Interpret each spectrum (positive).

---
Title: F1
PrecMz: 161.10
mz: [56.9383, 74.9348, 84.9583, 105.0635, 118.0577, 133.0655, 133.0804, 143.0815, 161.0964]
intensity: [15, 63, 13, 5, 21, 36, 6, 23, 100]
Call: Reads as inorganic or metal-containing ion. This scan alone may not settle the call. Eluted at 250 s.

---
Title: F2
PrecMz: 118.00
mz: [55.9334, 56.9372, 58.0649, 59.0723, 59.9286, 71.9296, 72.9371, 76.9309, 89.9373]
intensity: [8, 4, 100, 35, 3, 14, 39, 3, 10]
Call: Reads as inorganic or metal-containing ion. Eluted at 250 s.

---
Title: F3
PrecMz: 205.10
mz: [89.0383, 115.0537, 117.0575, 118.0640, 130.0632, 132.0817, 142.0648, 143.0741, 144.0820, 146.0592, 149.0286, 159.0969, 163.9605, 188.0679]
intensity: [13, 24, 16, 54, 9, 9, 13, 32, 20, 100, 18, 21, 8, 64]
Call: Small ions: 89.0383 C7H5+. No confident formula. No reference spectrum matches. Eluted at 250 s.

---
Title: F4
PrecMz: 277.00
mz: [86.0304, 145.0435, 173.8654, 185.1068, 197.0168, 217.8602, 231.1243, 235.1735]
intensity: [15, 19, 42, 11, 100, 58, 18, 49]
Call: Reads as inorganic or metal-containing ion. This scan alone may not settle the call. Eluted at 250 s.

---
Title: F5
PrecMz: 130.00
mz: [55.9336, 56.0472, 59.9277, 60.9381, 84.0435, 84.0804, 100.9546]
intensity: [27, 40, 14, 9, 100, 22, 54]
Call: Reads as inorganic or metal-containing ion. This scan alone may not settle the call. Eluted at 250 s.

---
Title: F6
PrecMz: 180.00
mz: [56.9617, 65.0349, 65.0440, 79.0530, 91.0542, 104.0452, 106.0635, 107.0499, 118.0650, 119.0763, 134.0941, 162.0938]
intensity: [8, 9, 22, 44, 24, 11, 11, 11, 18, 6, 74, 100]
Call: Reads as inorganic or metal-containing ion. This scan alone may not settle the call. Eluted at 251 s.

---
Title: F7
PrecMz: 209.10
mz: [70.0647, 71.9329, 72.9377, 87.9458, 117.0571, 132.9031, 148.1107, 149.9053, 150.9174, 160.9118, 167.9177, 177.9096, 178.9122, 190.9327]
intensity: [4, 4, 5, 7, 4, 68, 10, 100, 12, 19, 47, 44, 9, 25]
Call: Reads as inorganic or metal-containing ion. Eluted at 251 s.

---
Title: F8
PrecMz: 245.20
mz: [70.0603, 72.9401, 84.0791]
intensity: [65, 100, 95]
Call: Reads as inorganic or metal-containing ion. This scan alone may not settle the call. Eluted at 251 s.

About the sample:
Organism or sample type: Mus musculus
Mass spectrometer: ABI Sciex 5600 TripleTOF
Preparation in this study: Serum extracted with 4 volumes cold methanol with deuterated internal standards, dried, redissolved in 10% acetonitrile; reversed-phase UPLC BEH C18, ABI Sciex 5600 TripleTOF.
Material: serum
Genotype: Ahr knockout (Ahr-/-)
Treatment: none (chow diet)
Run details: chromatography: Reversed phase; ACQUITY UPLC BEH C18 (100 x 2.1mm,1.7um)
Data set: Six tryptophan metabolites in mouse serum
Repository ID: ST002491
